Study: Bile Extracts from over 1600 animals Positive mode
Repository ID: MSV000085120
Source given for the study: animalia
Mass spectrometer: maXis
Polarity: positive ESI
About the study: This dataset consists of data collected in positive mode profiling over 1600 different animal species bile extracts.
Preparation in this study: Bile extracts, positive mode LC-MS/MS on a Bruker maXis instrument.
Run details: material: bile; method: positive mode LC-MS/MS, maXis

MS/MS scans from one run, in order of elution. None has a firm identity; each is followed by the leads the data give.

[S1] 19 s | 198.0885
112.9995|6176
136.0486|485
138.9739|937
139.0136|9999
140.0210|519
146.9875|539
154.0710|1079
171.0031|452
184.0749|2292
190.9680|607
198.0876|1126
Ion formula probably C8H12N3O3+. This scan alone may not settle the call. Confidence 0.63.

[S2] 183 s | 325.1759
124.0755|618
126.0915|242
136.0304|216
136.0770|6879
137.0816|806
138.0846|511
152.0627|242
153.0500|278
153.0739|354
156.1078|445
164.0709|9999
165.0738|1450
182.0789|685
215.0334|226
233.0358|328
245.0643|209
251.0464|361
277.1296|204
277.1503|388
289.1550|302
Ion formula probably C16H25N2O5+. This spectrum alone may not be enough to confirm it. Confidence 0.69.

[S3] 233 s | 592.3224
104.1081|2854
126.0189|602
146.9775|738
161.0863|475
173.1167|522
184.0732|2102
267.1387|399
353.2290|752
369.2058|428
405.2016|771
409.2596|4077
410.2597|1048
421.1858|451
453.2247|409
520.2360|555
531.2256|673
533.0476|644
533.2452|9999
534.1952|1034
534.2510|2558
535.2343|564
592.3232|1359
Mass differences fit C3H9N to 533.2452. A weak lead: LPC 18:1;O3, C26H52NO10P, [M+Na]+. Another ion of the same compound would help confirm this. Confidence 0.78.

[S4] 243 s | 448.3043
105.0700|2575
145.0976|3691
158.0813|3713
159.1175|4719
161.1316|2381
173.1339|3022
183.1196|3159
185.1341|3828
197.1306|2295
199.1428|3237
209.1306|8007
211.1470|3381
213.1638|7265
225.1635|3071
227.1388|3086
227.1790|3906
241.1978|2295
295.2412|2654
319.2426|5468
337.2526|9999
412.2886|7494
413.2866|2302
[M+H-H2O]+ of C26H43NO6; best candidate, uncertain: glycocholic acid, CC(CCC(=O)NCC(=O)O)C1CCC2C3C(O)CC4CC(O)CCC4(C)C3CC(O)C12C. Confidence 0.68.
Candidates for C26H43NO6 [M+H-H2O]+, with the chance of each: glycocholic acid, CC(CCC(=O)NCC(=O)O)C1CCC2C3C(O)CC4CC(O)CCC4(C)C3CC(O)C12C (0.68); CC(CCC(=O)NCC(=O)O)C1CCC2C3(O)CCC4CC(O)CCC4(C)C3CC(O)C12C (0.03); none of these (0.29)

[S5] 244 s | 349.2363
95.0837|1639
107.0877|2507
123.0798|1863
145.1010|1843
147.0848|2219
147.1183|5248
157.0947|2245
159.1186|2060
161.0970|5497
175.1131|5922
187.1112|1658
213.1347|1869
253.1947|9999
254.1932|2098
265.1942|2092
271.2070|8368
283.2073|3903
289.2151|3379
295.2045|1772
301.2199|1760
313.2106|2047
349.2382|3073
Mass differences fit 3 H2O to 295.2045, C2H4O2 to 289.2151. Composition C21H33O4+; not identified further.

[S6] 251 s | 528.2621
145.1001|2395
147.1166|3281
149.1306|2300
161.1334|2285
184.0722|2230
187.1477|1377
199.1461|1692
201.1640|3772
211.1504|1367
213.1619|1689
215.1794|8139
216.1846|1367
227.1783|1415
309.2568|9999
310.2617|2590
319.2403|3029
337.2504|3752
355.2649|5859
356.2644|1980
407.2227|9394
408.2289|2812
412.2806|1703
Ion formula probably C26H42NO8S+. This scan alone may not settle the call. Confidence 0.66.

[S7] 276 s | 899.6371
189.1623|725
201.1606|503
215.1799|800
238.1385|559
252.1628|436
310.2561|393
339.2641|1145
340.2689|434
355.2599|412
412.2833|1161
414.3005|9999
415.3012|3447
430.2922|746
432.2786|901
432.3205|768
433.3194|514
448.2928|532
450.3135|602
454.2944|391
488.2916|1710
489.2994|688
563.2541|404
Ion formula probably C52H87N2O10+. Confidence 0.85.

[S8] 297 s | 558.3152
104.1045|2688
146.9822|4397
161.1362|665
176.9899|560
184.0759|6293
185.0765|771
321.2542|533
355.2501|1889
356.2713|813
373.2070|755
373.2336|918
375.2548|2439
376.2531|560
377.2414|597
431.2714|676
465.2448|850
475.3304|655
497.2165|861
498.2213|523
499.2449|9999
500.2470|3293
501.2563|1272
Mass differences fit C3H9N to 499.2449. Likely the lipid PC 18:1 (C26H50NO8P, [M+Na]+). Confidence 0.88.

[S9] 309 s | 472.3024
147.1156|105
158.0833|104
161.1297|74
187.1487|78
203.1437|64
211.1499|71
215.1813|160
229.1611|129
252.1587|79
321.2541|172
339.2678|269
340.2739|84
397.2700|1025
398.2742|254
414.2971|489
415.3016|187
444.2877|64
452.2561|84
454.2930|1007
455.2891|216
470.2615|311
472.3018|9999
Mass differences fit H2O to 454.2930, C2H5NO2 to 397.2700. [M+Na]+ of C26H43NO5; best candidate, uncertain: glycodeoxycholic acid, CC(CCC(=O)NCC(=O)O)C1CCC2C3CCC4CC(O)CCC4(C)C3CC(O)C12C. Confidence 0.61.
Candidates for C26H43NO5 [M+Na]+, with the chance of each: glycodeoxycholic acid, CC(CCC(=O)NCC(=O)O)C1CCC2C3CCC4CC(O)CCC4(C)C3CC(O)C12C (0.61); CC(CCC(=O)NCC(=O)O)C1CCC2C3C(O)CC4CCCCC4(C)C3CC(O)C12C (in silico) (0.03); none of these (0.36)

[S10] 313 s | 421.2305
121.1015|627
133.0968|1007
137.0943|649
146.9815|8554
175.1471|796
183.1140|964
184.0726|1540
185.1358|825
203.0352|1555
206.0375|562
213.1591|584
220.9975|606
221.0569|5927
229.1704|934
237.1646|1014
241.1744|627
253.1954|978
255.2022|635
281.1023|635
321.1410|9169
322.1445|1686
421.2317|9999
[M+Na]+ of C18H39O7P; best candidate, uncertain: Tri(butoxyethyl)phosphate, CCCCOCCOP(=O)(OCCOCCCC)OCCOCCCC. Confidence 0.69.
Candidates for C18H39O7P [M+Na]+, with the chance of each: Tri(butoxyethyl)phosphate, CCCCOCCOP(=O)(OCCOCCCC)OCCOCCCC (0.69); tris[2-(2-methylpropoxy)ethyl] phosphate, CC(C)COCCOP(=O)(OCCOCC(C)C)OCCOCC(C)C (0.07); tris(6-hydroxyhexyl) phosphate, O=P(OCCCCCCO)(OCCCCCCO)OCCCCCCO (0.04); none of these (0.20)

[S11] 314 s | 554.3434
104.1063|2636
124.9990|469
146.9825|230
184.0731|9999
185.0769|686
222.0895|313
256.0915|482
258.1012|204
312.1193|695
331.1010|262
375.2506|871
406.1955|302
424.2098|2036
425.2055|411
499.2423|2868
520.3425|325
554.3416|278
C26H53NO9P+; most likely C26H52NO9P as [M+H]+. No structure assigned. Confidence 0.81.
Candidates for C26H52NO9P [M+H]+, with the chance of each: CC(=O)OC(COCCCCCCCCCCCCCCCC(=O)O)COP(=O)([O-])OCC[N+](C)(C)C (0.15); CCCCCCCCC1OC1CCCCCCCC(=O)OCC(COP(=O)([O-])OCC[N+](C)(C)C)OO (in silico) (0.06); none of these (0.79)

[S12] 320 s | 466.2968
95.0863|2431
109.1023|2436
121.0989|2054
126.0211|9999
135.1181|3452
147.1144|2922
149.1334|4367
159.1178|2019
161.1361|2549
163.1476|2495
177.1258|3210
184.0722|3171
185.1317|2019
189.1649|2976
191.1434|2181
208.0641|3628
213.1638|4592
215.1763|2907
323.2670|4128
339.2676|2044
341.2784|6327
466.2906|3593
By mass alone: 149.1334 C11H17+, 109.1023 C8H13+, 95.0863 C7H11+. No confident formula. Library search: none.

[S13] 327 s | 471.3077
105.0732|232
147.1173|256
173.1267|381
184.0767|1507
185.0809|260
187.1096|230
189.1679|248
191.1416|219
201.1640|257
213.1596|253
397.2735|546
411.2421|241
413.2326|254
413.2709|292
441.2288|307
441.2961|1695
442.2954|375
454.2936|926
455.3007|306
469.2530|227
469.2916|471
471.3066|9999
Mass differences fit CH2O to 441.2961. By mass alone: 147.1173 C11H15+. No confident formula. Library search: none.

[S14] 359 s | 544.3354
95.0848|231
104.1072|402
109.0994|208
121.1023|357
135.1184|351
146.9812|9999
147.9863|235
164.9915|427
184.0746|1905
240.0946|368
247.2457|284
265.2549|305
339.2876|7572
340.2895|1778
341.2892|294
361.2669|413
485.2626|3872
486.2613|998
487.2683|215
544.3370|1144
Mass differences fit C3H9N to 485.2626. C26H52NNaO7P+; most likely C26H52NO7P as [M+Na]+. No structure assigned. Confidence 0.88.

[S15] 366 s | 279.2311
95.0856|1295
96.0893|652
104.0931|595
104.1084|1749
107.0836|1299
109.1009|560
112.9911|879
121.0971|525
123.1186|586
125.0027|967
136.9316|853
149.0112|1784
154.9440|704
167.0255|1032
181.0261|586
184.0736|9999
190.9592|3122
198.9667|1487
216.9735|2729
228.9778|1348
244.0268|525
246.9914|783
By mass alone: 109.1009 C8H13+, 95.0856 C7H11+. No confident formula. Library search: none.
